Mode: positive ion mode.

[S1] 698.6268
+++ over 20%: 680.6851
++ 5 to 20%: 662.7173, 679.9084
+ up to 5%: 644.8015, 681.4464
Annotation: The ion is C42H84NO6+. A better scan would help confirm this. Much of the strong signal is not assigned to this ion. Retention 22.8 min.

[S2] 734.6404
+++ over 20%: 734.6413 [C42H89NO6P+ (precursor)]
++ 5 to 20%: 104.1067 [C5H14NO+], 184.0731 [C5H15NO4P+]
+ up to 5%: 124.9996, 185.0766, 478.3652
Annotation: A weak lead: PC O-34:0, C42H88NO6P, [M+H]+. Confidence 0.57. Retention 22.8 min.

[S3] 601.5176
+++ over 20%: 95.0851 [C7H11+], 109.1009 [C8H13+], 601.5169 [C39H69O4+ (precursor)]
++ 5 to 20%: 93.0694 [C7H9+], 97.1007 [C7H13+], 107.0852 [C8H11+], 121.1009 [C9H13+], 123.1166 [C9H15+], 133.1009 [C10H13+], 135.1166 [C10H15+], 137.1323 [C10H17+], 149.1322 [C11H17+], 151.1478 [C11H19+], 161.1322 [C12H17+], 163.1479 [C12H19+], 175.1477 [C13H19+], 245.2258 [C18H29+], 263.2365 [C18H31O+], 265.2520 [C18H33O+], 527.4821 [C36H63O2+], 545.4921 [C36H65O3+]
+ up to 5%: 111.1165 [C8H15+]
Annotation: C39H69O4+; most likely C39H70O5 as [M+H-H2O]+. No structure assigned. Confidence 0.85. Retention 22.9 min.

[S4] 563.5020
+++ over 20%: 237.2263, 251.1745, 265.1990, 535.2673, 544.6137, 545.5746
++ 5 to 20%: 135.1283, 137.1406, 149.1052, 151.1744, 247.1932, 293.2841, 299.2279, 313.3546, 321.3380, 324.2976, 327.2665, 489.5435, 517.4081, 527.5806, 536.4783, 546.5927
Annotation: The ion is C36H67O4+. A better scan would help confirm this. Retention 22.9 min.

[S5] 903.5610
+++ over 20%: 503.2434, 537.2486 [C32H33N4O4+], 538.2567 [C34H36NO5+], 565.2438 [C33H33N4O5+], 581.2753 [C34H37N4O5+], 607.2545 [C35H35N4O6+], 625.2648 [C35H37N4O7+], 885.5508 [C55H73N4O6+]
++ 5 to 20%: 521.2542, 547.2330 [C33H31N4O4+], 606.2468 [C37H36NO7+], 624.2569, 799.5510, 816.5530, 903.5602 [C55H75N4O7+ (precursor)]
+ up to 5%: 492.2543, 493.2608, 494.2670, 520.2472, 566.2523, 579.2596, 857.5515
Annotation: Tentatively C=Cc1c(C)c2cc3nc(c4c5nc(cc6[nH]c(cc1[nH]2)c(C)c6CC)C(C)=C5C(=O)OC4(O)C(=O)OC)C(CCC(=O)OCC=C(C)CCCC(C)CCCC(C)CCCC(C)C)C3C or a related isomer (C55H74N4O7, [M+H]+). Confidence 0.63. Retention 22.9 min.
Possible structures for C55H74N4O7 [M+H]+ (probability): C=Cc1c(C)c2cc3nc(c4c5nc(cc6[nH]c(cc1[nH]2)c(C)c6CC)C(C)=C5C(=O)OC4(O)C(=O)OC)C(CCC(=O)OCC=C(C)CCCC(C)CCCC(C)CCCC(C)C)C3C: 63% | other: 37%

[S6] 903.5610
+++ over 20%: 625.3021 [C36H41N4O6+], 885.5881
++ 5 to 20%: 537.2968, 607.4112
+ up to 5%: 538.3037, 565.2670, 581.3539, 606.2902, 624.3588 [C42H46N3O2+], 626.4001, 799.6904, 816.6914, 859.6913, 886.5751
Annotation: Ion formula probably C55H75N4O7+. A better scan would help confirm this. Confidence 0.73. Retention 22.9 min.

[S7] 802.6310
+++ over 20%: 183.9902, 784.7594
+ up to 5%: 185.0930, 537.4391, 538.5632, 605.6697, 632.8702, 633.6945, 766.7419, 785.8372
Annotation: Ion formula probably C45H89NO8P+. A better scan would help confirm this. Retention 22.9 min.

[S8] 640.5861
+++ over 20%: 262.2524 [C18H32N+], 280.2628 [C18H34NO+], 298.2735 [C18H36NO2+], 604.5647 [C39H74NO3+], 622.5763 [C39H76NO4+]
++ 5 to 20%: 245.2260 [C18H29+], 263.2365 [C18H31O+], 266.2468 [C17H32NO+], 296.3304 [C20H42N+], 316.2841 [C18H38NO3+], 342.3363 [C21H44NO2+], 352.3935 [C24H50N+], 482.4926 [C31H64NO2+], 552.5695 [C36H74NO2+], 566.5862 [C37H76NO2+], 580.6011, 586.5547 [C39H72NO2+], 594.6179
+ up to 5%: 95.0850 [C7H11+], 133.1009 [C10H13+], 248.2370 [C17H30N+], 250.2523 [C17H32N+]
Annotation: A weak lead: Cer 39:1;O4, C39H77NO5, [M+H]+. Confidence 0.59. Retention 22.9 min.

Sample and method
Source given for the study: soil microbial community
Acquired on: LTQ Orbitrap Velos Pro
Study design: Arid grassland soil was dried at 45 C for 7 days to simulate summer drought, then wet to 19% water content. The soil lipidome was profiled over the first 180 min after wet-up, compared with the dry soil at 0 min.
Preparation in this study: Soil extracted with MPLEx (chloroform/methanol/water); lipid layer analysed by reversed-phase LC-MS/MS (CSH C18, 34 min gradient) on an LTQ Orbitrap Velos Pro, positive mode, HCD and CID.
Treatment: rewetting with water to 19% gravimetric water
Material: arid grassland soil
Time: 10 min after wet-up
Method: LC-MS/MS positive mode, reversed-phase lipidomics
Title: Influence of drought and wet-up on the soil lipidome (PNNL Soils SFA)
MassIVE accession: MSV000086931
